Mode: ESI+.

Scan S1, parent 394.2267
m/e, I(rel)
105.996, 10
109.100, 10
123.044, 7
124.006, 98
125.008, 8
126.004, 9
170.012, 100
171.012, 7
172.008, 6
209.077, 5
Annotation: Formula candidates: C18H36NO6S+, score 0.84. The first would be C18H35NO6S as [M+H]+. If C18H36NO6S+: assigned ions: 171.012 C7H7O3S+, 170.012 C3H8NO5S+, 126.004 CH4NO6+, 124.006 C2H6NO3S+, 105.996 C2H4NO2S+. tR 7.0 min.

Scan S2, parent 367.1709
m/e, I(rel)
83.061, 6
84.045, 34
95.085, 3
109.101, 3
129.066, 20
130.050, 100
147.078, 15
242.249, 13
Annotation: By mass alone: 130.050 C5H8NO3+, 129.066 C5H9N2O2+, 84.045 C4H6NO+, 83.061 C4H7N2+. tR 7.1 min.

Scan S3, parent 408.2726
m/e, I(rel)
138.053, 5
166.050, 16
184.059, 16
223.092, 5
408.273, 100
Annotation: Main product ions: 184.059 C6H11NNaO4+, 166.050 C8H8NO3+, 138.053 C5H9NNaO2+. C21H39NNaO5+; most likely C21H39NO5 as [M+Na]+. No structure assigned. tR 7.4 min.
Chance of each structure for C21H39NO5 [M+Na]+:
  0.18 N-Palmitoyl glutamic acid, CCCCCCCCCCCCCCCC(=O)NC(CCC(=O)O)C(=O)O
  0.09 aminoadipic acid-C15:0, CCCCCCCCCCCCCCC(=O)NC(CCCC(=O)O)C(=O)O (in silico)
  0.06 16-(1-carboxybutylamino)-16-oxohexadecanoic acid, CCCC(NC(=O)CCCCCCCCCCCCCCC(=O)O)C(=O)O
  0.67 something else

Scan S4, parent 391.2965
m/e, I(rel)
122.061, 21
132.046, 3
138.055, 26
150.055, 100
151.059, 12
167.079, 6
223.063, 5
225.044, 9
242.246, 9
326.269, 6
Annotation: Ion formula probably C23H39N2O3+. Another ion of the same compound would help confirm this. tR 7.6 min.

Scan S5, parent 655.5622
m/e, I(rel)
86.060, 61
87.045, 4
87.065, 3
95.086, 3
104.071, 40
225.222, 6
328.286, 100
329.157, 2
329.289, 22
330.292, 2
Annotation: The ion at 328.286 would be the monomer if this is a proton-bound dimer. By mass alone: 104.071 C4H10NO2+, 86.060 C4H8NO+. Formula candidates: C38H75N2O6+, score 0.18. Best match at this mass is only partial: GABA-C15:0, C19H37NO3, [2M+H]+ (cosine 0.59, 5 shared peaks). tR 7.8 min.

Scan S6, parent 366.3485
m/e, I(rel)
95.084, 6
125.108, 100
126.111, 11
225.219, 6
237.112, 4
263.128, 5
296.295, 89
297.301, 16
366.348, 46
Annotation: Formula candidates: C22H44N3O+, score 0.68. The first would be C22H43N3O as [M+H]+. If C22H44N3O+: fragment formulas: 296.295 C19H38NO+, 125.108 C7H13N2+. tR 7.9 min.

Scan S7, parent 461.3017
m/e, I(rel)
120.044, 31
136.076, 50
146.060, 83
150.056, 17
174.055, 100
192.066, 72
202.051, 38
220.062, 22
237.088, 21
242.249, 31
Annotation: By mass alone: 136.076 C8H10NO+. tR 8.0 min.

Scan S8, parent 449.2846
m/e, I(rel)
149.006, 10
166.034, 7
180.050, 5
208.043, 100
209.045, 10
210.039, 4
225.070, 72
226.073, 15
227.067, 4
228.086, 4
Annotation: Fragment formulas: 208.043 C10H10NO2S+, 149.006 C8H5OS+. Ion formula probably C25H41N2O3S+. tR 8.1 min.

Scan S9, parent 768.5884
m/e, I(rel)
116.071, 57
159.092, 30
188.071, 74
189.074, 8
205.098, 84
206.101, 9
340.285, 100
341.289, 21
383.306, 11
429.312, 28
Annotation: By mass alone: 159.092 C10H11N2+, 116.071 C5H10NO2+. tR 8.2 min.

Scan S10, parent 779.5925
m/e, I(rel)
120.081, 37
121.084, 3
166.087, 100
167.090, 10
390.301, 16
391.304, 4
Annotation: By mass alone: 166.087 C9H12NO2+, 120.081 C8H10N+. tR 8.5 min.

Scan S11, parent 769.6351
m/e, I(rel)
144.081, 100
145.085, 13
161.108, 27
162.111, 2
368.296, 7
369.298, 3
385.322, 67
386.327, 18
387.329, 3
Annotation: The ion at 385.322 would be the monomer if this is a proton-bound dimer. By mass alone: 161.108 C10H13N2+, 144.081 C10H10N+. tR 8.8 min.

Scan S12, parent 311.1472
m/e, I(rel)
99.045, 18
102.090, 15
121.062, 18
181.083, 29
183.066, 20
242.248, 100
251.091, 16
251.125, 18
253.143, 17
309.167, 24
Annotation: Ion formula probably C14H24NaO6+. The call may need more than this one scan. tR 9.4 min.

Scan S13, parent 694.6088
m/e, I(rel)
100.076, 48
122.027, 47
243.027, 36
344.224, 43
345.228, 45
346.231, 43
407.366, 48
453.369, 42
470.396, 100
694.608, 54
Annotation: By mass alone: 100.076 C5H10NO+. tR 10.0 min.

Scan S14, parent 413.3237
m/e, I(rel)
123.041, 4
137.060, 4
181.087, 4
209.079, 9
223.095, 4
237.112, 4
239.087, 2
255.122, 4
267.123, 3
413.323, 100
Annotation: By mass alone: 137.060 C8H9O2+. tR 12.1 min.

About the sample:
MS platform: maXis
Preparation in this study: Fatty acids chemically coupled to amines; crude mixtures analysed by LC-MS/MS on a Bruker maXis Q-ToF in positive mode, Kinetex polar C18 column, water/acetonitrile with 0.1% formic acid gradient.
Run type: standard
Method: LC-MS/MS positive mode, maXis Q-ToF
Material: synthetic N-acyl amide mixture from C15:0 fatty acid
Dataset: Synthetic mixtures of acyl amides
Accession: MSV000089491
